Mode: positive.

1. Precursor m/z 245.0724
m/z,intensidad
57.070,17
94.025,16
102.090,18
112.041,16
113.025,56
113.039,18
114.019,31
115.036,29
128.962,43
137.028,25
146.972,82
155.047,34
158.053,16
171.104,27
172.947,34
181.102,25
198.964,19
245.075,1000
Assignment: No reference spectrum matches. No confident formula. By mass alone: 114.019 C4H4NO3+, 113.039 C9H5+, 113.025 C5H5O3+. It comes off at 0.4 min.

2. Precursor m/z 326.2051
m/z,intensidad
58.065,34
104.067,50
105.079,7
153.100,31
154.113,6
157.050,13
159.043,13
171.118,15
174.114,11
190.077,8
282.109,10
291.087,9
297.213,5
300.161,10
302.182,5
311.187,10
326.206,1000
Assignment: Tentative composition C16H28N3O4+. Another ion of the same compound would help confirm this. It comes off at 1.5 min.

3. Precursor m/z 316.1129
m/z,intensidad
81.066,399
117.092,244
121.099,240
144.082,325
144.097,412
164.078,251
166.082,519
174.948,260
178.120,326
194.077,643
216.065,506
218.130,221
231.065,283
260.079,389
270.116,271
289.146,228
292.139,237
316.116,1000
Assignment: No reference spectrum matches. No confident formula. By mass alone: 117.092 C6H13O2+. It comes off at 1.7 min.

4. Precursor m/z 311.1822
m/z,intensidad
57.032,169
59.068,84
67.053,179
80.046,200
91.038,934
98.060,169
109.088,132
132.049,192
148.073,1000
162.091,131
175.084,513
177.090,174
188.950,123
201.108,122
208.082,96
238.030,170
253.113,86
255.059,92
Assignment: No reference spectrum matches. No confident formula. By mass alone: 91.038 C3H7O3+, 57.032 C3H5O+. It comes off at 1.7 min.

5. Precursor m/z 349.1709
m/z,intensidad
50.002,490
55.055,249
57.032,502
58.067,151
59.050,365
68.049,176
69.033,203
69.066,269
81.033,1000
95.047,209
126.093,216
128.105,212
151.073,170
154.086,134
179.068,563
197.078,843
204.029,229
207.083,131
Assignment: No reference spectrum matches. No confident formula. By mass alone: 59.050 C3H7O+, 57.032 C3H5O+, 55.055 C4H7+. It comes off at 1.8 min.

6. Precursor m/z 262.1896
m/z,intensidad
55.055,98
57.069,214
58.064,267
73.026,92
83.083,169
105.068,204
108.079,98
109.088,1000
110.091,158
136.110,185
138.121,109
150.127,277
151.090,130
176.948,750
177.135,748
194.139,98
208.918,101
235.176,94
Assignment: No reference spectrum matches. No confident formula. By mass alone: 58.064 C3H8N+, 57.069 C4H9+, 55.055 C4H7+. It comes off at 1.8 min.

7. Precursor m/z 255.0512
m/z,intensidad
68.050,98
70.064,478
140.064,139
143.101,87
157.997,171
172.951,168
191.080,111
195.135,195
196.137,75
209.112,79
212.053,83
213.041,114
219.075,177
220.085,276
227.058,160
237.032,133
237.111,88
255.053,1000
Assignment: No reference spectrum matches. No confident formula. Neutral losses: CO to 227.058, HCl to 219.075, C2H2O to 213.041. By mass alone: 70.064 C4H8N+, 68.050 C4H6N+. Often a marker: 70.064 (proline immonium); isomers are possible. It comes off at 1.9 min.

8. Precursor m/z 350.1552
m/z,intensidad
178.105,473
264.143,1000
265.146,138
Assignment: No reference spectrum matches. Candidate ion formulas, none certain: C18H24NO6+ (95% of fragment height). It comes off at 1.9 min.

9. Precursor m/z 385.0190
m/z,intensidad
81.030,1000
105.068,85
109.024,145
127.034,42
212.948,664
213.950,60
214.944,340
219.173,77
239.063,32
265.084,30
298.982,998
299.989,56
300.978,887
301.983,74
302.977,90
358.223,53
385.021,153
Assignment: Likely inorganic or metal-containing ion. It comes off at 2.2 min.

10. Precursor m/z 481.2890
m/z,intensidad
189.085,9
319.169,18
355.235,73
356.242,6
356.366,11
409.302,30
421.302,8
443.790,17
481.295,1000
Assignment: Likely formula C28H42O5 ([M+Na]+, ion C28H42NaO5+). Another ion of the same compound would help confirm this. It comes off at 2.8 min.
Assigned peaks: 319.169: C20H24NaO2+; 481.295: C28H42NaO5+ (precursor)

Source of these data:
Organism or sample type: Antarctic bacteria
Acquired on: Agilent QTOF
Study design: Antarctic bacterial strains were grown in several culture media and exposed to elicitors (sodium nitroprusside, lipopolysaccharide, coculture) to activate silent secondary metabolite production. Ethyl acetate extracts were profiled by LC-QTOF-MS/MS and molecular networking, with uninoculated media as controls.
Run details: treatment: sodium nitroprusside (SNP)
Dataset: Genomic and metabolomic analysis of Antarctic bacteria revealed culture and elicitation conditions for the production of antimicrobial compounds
Tags: Metabolome, Antarctic, Bacteria
